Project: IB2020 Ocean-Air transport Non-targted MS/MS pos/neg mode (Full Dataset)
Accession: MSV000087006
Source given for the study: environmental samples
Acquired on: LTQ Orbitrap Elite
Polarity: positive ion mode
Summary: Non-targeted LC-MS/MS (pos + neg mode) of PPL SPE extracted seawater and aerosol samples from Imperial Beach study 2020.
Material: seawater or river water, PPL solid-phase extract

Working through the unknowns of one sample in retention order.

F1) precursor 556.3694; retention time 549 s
main peaks (>25%)	145.0853 [C7H13O3+] 73.0643 [C4H9O+]
other peaks (<25%)	203.1270 87.0434
ID: Ion C26H54NO11+, likely [M+NH4]+ of C26H50O11; structure open. (p = 0.74)

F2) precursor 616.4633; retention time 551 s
main peaks (>25%)	177.1112 [C8H17O4+] 133.0854 [C6H13O3+] 117.0541 [C5H9O3+] 89.0591 [C4H9O2+] 85.1007 [C6H13+] 71.0851 [C5H11+]
other peaks (<25%)	141.1633 [C10H21+] 131.0697 [C6H11O3+] 117.0900 [C6H13O2+] 107.0696 [C4H11O3+] 87.0436 [C4H7O2+] 83.0848 [C6H11+] 73.0644 [C4H9O+] 57.0694 [C4H9+]
ID: [M+NH4]+ of C30H62O11; a weak lead is CCCCCCCCCCOCCOCCOCCOCCOCCOCCOCCOCCOCCOCCO or something close to it. (p = 0.58).
Structure candidates for C30H62O11 [M+NH4]+, most likely first: CCCCCCCCCCOCCOCCOCCOCCOCCOCCOCCOCCOCCOCCO (0.58); other (0.42)

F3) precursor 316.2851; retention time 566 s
main peaks (>25%)	255.2318 [C16H31O2+] 106.0859 [C4H12NO2+] 88.0754 [C4H10NO+]
other peaks (<25%)	316.2845 [precursor] 298.2739 256.2352 107.0891 89.0786 70.0649
ID: [M+H]+ of C18H37NO3; probably N,N-bis(2-hydroxyethyl)tetradecanamide, CCCCCCCCCCCCCC(=O)N(CCO)CCO or a near isomer. (p = 0.73).
Structure candidates for C18H37NO3 [M+H]+, most likely first: N,N-bis(2-hydroxyethyl)tetradecanamide, CCCCCCCCCCCCCC(=O)N(CCO)CCO (0.73); other (0.27)

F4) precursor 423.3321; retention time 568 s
main peaks (>25%)	423.3351 [precursor] 405.2790 133.0858 [C6H13O3+] 89.0593 [C4H9O2+] 85.1005 [C6H13+] 71.0851 [C5H11+]
other peaks (<25%)	376.1068 334.1482 187.1104 [C13H15O+] 177.1108 [C8H17O4+] 139.1109 [C9H15O+] 133.1004 [C10H13+] 103.9513 51.9696
ID: Ion C22H47O7+, likely [M+H]+ of C22H46O7; structure open. Class: Organooxygen compounds. (p = 0.85).
Structure candidates for C22H46O7 [M+H]+, most likely first: CCCCCCCCCCOCCOCCOCCOCCOCCOCCO (0.38); other (0.62)

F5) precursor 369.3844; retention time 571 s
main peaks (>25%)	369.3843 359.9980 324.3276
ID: The ion is C23H49N2O+. A better scan would help confirm this.

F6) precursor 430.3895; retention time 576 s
main peaks (>25%)	312.2972 311.2940 [C20H39O2+]
other peaks (<25%)	430.3882 [precursor] 313.3002
ID: [M]+ of C25H52NO4; a weak lead is bis(2-hydroxyethyl)-methyl-(2-octadecanoyloxyethyl)azanium, CCCCCCCCCCCCCCCCCC(=O)OCC[N+](C)(CCO)CCO or something close to it. (p = 0.62).
Structure candidates, most likely first: bis(2-hydroxyethyl)-methyl-(2-octadecanoyloxyethyl)azanium, CCCCCCCCCCCCCCCCCC(=O)OCC[N+](C)(CCO)CCO as [M]+ (0.62); 2-(2-prop-2-enoxyethoxy)ethyl octadecanoate, C=CCOCCOCCOC(=O)CCCCCCCCCCCCCCCCC as [M+NH4]+ (0.04); 2-[2-[2-(methylamino)ethoxy]ethoxy]ethyl octadecanoate, CCCCCCCCCCCCCCCCCC(=O)OCCOCCOCCNC as [M+H]+ (0.03); other (0.31)

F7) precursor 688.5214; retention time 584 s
main peaks (>25%)	177.1115 [C8H17O4+] 133.0854 [C6H13O3+] 89.0592 [C4H9O2+]
other peaks (<25%)	221.1379 175.0961 131.0696 130.0858 117.0908 117.0541 107.0698 [C4H11O3+] 87.0436 [C4H7O2+] 85.1010 [C6H13+] 71.0852 [C5H11+] 57.0699
ID: Ion C34H74NO12+, likely [M+NH4]+ of C34H70O12; structure open. (p = 0.87).
Structure candidates for C34H70O12 [M+NH4]+, most likely first: CCCCCCCCCCCCOCCOCCOCCOCCOCCOCCOCCOCCOCCOCCOCCO (0.36); CCCCCCCCCCC(C)OCCOCCOCCOCCOCCOCCOCCOCCOCCOCCOCCO (in silico) (0.04); other (0.60)

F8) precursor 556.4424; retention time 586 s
main peaks (>25%)	177.1115 [C8H17O4+] 133.0854 [C6H13O3+] 89.0592 [C4H9O2+]
other peaks (<25%)	371.2257 [C16H35O9+] 327.2021 311.2937 283.1759 201.1116 [C10H17O4+] 173.1531 [C10H21O2+] 117.0907 [C6H13O2+] 115.1115 [C7H15O+] 85.1008 [C6H13+] 71.0852 [C5H11+] 59.0488 [C3H7O+]
ID: [M+NH4]+ of C28H58O9; a weak lead is Octaethylene glycol monododecyl ether, CCCCCCCCCCCCOCCOCCOCCOCCOCCOCCOCCOCCO or something close to it. (p = 0.54).
Structure candidates for C28H58O9 [M+NH4]+, most likely first: Octaethylene glycol monododecyl ether, CCCCCCCCCCCCOCCOCCOCCOCCOCCOCCOCCOCCO (0.54); other (0.46)

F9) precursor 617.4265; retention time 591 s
main peaks (>25%)	291.2304 [C19H31O2+] 247.2049 [C17H27O+] 147.0798 [C10H11O+] 133.0853 [C6H13O3+] 121.0642 [C8H9O+] 89.0592 [C4H9O2+]
other peaks (<25%)	281.3140 209.1170 [C12H17O3+] 177.1129 165.0904 [C10H13O2+] 149.0952 [C10H13O+] 87.0437 [C4H7O2+] 85.1005 [C6H13+] 71.0854 [C5H11+]
ID: [M+H]+ of C33H60O10, probably Nonoxynol-9, CCCCCCCCCc1ccc(OCCOCCOCCOCCOCCOCCOCCOCCOCCO)cc1. (p = 0.73).
Structure candidates for C33H60O10 [M+H]+, most likely first: Nonoxynol-9, CCCCCCCCCc1ccc(OCCOCCOCCOCCOCCOCCOCCOCCOCCO)cc1 (0.73); CCC(C)CC(C)(CC)c1ccc(OCCOCCOCCOCCOCCOCCOCCOCCOCCO)cc1 (0.04); other (0.23)

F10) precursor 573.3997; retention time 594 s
main peaks (>25%)	573.4025 291.2308 247.2050 133.0851 121.0642 89.0591 71.0850
other peaks (<25%)	177.1116 165.0901 163.1118 149.0952 147.0803 87.0440 85.1005
ID: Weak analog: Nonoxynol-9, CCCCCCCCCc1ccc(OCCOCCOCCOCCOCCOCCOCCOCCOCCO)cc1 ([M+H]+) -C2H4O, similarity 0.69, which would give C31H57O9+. Candidate ion formulas, none certain: C31H57O9+ (96% of fragment height). If right, neutral C31H56O9, [M+H]+. Under C31H57O9+: main product ions: 291.2308 C19H31O2+, 247.2050 C17H27O+, 165.0901 C10H13O2+, 163.1118 C11H15O+, 149.0952 C10H13O+, 147.0803 C10H11O+, 121.0642 C8H9O+, 87.0440 C4H7O2+, 85.1005 C6H13+, 71.0850 C5H11+.

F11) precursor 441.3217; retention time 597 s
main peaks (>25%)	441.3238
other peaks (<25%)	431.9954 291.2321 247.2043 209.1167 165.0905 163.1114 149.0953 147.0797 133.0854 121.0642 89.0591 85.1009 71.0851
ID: Candidate ion formulas, none certain: C25H45O6+ (78% of fragment height). If right, neutral C25H44O6, [M+H]+. Under C25H45O6+: assigned ions: 247.2043 C17H27O+, 209.1167 C12H17O3+, 165.0905 C10H13O2+, 163.1114 C11H15O+, 149.0953 C10H13O+, 147.0797 C10H11O+, 121.0642 C8H9O+, 85.1009 C6H13+, 71.0851 C5H11+.

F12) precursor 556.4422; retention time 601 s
main peaks (>25%)	177.1116 [C8H17O4+] 133.0854 [C6H13O3+] 89.0592 [C4H9O2+]
other peaks (<25%)	371.2262 [C16H35O9+] 327.1995 311.2940 283.1754 239.1495 151.0968 131.0705 117.0905 [C6H13O2+] 107.0696 [C4H11O3+] 85.1007 [C6H13+] 71.0851 [C5H11+]
ID: [M+NH4]+ of C28H58O9; a weak lead is Octaethylene glycol monododecyl ether, CCCCCCCCCCCCOCCOCCOCCOCCOCCOCCOCCOCCO or something close to it. (p = 0.70).
Structure candidates for C28H58O9 [M+NH4]+, most likely first: Octaethylene glycol monododecyl ether, CCCCCCCCCCCCOCCOCCOCCOCCOCCOCCOCCOCCO (0.70); other (0.30)

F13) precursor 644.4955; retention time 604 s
main peaks (>25%)	133.0855 [C6H13O3+] 89.0593 [C4H9O2+]
other peaks (<25%)	428.3349 392.7078 177.1116 [C8H17O4+] 131.0696 [C6H11O3+] 117.0906 [C6H13O2+] 107.0701 [C4H11O3+] 97.1008 [C7H13+] 85.1008 [C6H13+] 81.9295 73.0646 [C4H9O+] 71.0853 [C5H11+] 57.0699 [C4H9+]
ID: [M+NH4]+ of C32H66O11; a weak lead is CCCCCCCCCCCCOCCOCCOCCOCCOCCOCCOCCOCCOCCOCCO or something close to it. Class: Organooxygen compounds. (p = 0.52).
Structure candidates for C32H66O11 [M+NH4]+, most likely first: CCCCCCCCCCCCOCCOCCOCCOCCOCCOCCOCCOCCOCCOCCO (0.52); other (0.48)

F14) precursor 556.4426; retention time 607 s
main peaks (>25%)	133.0855 [C6H13O3+] 89.0592 [C4H9O2+]
other peaks (<25%)	257.2469 [C16H33O2+] 177.1117 [C8H17O4+] 117.0903 [C6H13O2+] 113.1320 [C8H17+] 107.0696 [C4H11O3+] 99.1161 [C7H15+] 97.1004 [C7H13+] 87.0438 [C4H7O2+] 85.1007 [C6H13+] 73.0644 [C4H9O+] 71.0852 [C5H11+] 57.0695 [C4H9+]
ID: [M+NH4]+ of C28H58O9; a weak lead is Octaethylene glycol monododecyl ether, CCCCCCCCCCCCOCCOCCOCCOCCOCCOCCOCCOCCO or something close to it. (p = 0.56).
Structure candidates for C28H58O9 [M+NH4]+, most likely first: Octaethylene glycol monododecyl ether, CCCCCCCCCCCCOCCOCCOCCOCCOCCOCCOCCOCCO (0.56); other (0.44)

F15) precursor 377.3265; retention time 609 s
main peaks (>25%)	195.1223 [C8H19O5+] 133.0855 89.0592 85.1007 [C6H13+] 71.0851 [C5H11+]
other peaks (<25%)	196.1260 177.1118 151.0960 [C6H15O4+] 134.0889 111.1164 107.0698 [C4H11O3+] 99.1163 90.0624 57.0695 [C4H9+]
ID: [M+H]+ of C21H44O5; a weak lead is 2-[2-[2-(2-tridecoxyethoxy)ethoxy]ethoxy]ethanol, CCCCCCCCCCCCCOCCOCCOCCOCCO or something close to it. Class: Organooxygen compounds. (p = 0.58).
Structure candidates for C21H44O5 [M+H]+, most likely first: 2-[2-[2-(2-tridecoxyethoxy)ethoxy]ethoxy]ethanol, CCCCCCCCCCCCCOCCOCCOCCOCCO (0.58); other (0.42)

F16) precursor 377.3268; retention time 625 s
main peaks (>25%)	195.1223 [C8H19O5+] 133.0855 89.0592 85.1007 [C6H13+] 71.0851 [C5H11+]
other peaks (<25%)	196.1257 177.1118 151.0961 [C6H15O4+] 134.0887 117.0907 [C6H13O2+] 107.0698 [C4H11O3+] 90.0625 59.0488 [C3H7O+] 57.0695 [C4H9+]
ID: [M+H]+ of C21H44O5; a weak lead is 2-[2-[2-(2-tridecoxyethoxy)ethoxy]ethoxy]ethanol, CCCCCCCCCCCCCOCCOCCOCCOCCO or something close to it. Class: Organooxygen compounds. (p = 0.57).
Structure candidates for C21H44O5 [M+H]+, most likely first: 2-[2-[2-(2-tridecoxyethoxy)ethoxy]ethoxy]ethanol, CCCCCCCCCCCCCOCCOCCOCCOCCO (0.57); other (0.43)

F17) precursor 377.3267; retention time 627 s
main peaks (>25%)	195.1222 [C8H19O5+] 133.0854 89.0592
other peaks (<25%)	346.2449 196.1258 177.1118 151.0960 [C6H15O4+] 134.0888 130.0858 107.0698 [C4H11O3+] 90.0624 85.1007 [C6H13+] 71.0851 [C5H11+] 57.0695 [C4H9+]
ID: [M+H]+ of C21H44O5; a weak lead is 2-[2-[2-(2-tridecoxyethoxy)ethoxy]ethoxy]ethanol, CCCCCCCCCCCCCOCCOCCOCCOCCO or something close to it. (p = 0.60).
Structure candidates for C21H44O5 [M+H]+, most likely first: 2-[2-[2-(2-tridecoxyethoxy)ethoxy]ethoxy]ethanol, CCCCCCCCCCCCCOCCOCCOCCOCCO (0.60); other (0.40)

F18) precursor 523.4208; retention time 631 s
main peaks (>25%)	117.0906 [C6H13O2+] 71.0851 [C5H11+] 59.0488 [C3H7O+] 57.0695 [C4H9+]
other peaks (<25%)	123.1165 [C9H15+] 121.1010 [C9H13+] 113.1321 [C8H17+] 97.1007 [C7H13+] 95.0851 [C7H11+] 89.0594 85.1008 [C6H13+] 83.0853 [C6H11+] 81.0697 [C6H9+] 69.0697 [C5H9+]
ID: Ion C28H59O8+, likely [M+H]+ of C28H58O8; structure open. (p = 0.71)

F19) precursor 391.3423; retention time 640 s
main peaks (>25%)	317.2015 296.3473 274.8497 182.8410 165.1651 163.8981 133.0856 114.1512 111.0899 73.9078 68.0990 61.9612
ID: The ion is C22H47O5+. A better scan would help confirm this.

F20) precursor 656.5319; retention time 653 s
main peaks (>25%)	560.4969 257.2086 117.0902 [C6H13O2+] 113.1317 [C8H17+] 71.0849 [C5H11+] 59.0489 [C3H7O+] 57.0697 [C4H9+]
other peaks (<25%)	491.9243 400.6897 152.0179 [C3H6NO6+] 124.9444 104.0011 67.9307 63.0460
ID: Ion formula probably C34H74NO10+. (p = 0.53)

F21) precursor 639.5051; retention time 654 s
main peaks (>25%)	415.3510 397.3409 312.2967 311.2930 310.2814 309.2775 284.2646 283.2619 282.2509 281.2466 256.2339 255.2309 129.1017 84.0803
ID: Fragments with one fitting formula: 129.1017 C6H13N2O+, 84.0803 C5H10N+. Often a marker: 84.0803 (lysine or pipecolate immonium); isomers are possible.

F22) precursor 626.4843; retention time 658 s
main peaks (>25%)	131.0697 [C6H11O3+] 117.0904 [C6H13O2+] 115.0861 71.0851 [C5H11+] 59.0488 [C3H7O+] 57.0694 [C4H9+]
other peaks (<25%)	384.3261 383.3233 367.2989 283.2606 269.2468 [C17H33O2+] 171.1736 [C11H23O+] 97.1000 [C7H13+] 73.0642 [C4H9O+]
ID: Ion C32H68NO10+, likely [M+NH4]+ of C32H64O10; structure open. (p = 0.73)

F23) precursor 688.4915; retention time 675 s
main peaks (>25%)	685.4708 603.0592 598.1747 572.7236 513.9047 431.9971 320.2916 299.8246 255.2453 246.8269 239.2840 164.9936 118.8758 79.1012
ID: Ion formula probably C37H71NO8P+.

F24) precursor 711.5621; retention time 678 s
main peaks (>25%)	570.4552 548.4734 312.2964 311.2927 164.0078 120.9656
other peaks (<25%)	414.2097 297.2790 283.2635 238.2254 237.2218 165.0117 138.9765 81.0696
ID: Ion formula probably C38H79O11+. Another ion of the same compound would help confirm this. Some main peaks are unassigned, so the spectrum may be mixed.

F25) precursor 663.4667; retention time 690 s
main peaks (>25%)	663.4631 [precursor]
other peaks (<25%)	594.8463 309.2782 [C20H37O2+]
ID: [M+Na]+ of C33H68O11; a weak lead is C13-Alcohol-10-ethoxylate, CCCCCCCCCCCCCOCCOCCOCCOCCOCCOCCOCCOCCOCCOCCO or something close to it. Class: Organooxygen compounds. Another ion of the same compound would help confirm this. (p = 0.51)

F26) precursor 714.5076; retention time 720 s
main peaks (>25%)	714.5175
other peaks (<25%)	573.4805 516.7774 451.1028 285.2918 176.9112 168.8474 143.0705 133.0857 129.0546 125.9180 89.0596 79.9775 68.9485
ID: Fragments with one fitting formula: 133.0857 C6H13O3+, 129.0546 C6H9O3+, 89.0596 C4H9O2+. Often a marker: 133.0857 (polyethylene glycol unit), 89.0596 (polyethylene glycol unit); isomers are possible.

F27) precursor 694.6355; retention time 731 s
main peaks (>25%)	311.2933 [C20H39O2+] 309.2777 [C20H37O2+]
other peaks (<25%)	694.6302 [precursor] 339.3253 [C22H43O2+] 310.2812 309.2495 307.2635 283.2632 95.0856
ID: Ion formula probably C43H84NO5+. (p = 0.77)

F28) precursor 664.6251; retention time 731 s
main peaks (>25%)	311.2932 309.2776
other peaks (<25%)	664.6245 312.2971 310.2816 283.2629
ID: Candidate ion formulas, none certain: C42H82NO4+ (85% of fragment height). Under C42H82NO4+: main product ions: 311.2932 C20H39O2+, 309.2776 C20H37O2+.

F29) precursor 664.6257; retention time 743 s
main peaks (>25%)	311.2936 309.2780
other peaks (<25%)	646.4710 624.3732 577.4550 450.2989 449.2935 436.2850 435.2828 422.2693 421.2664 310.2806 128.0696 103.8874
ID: Candidate ion formulas, none certain: C42H82NO4+ (43% of fragment height). Under C42H82NO4+: fragment formulas: 311.2936 C20H39O2+, 309.2780 C20H37O2+.
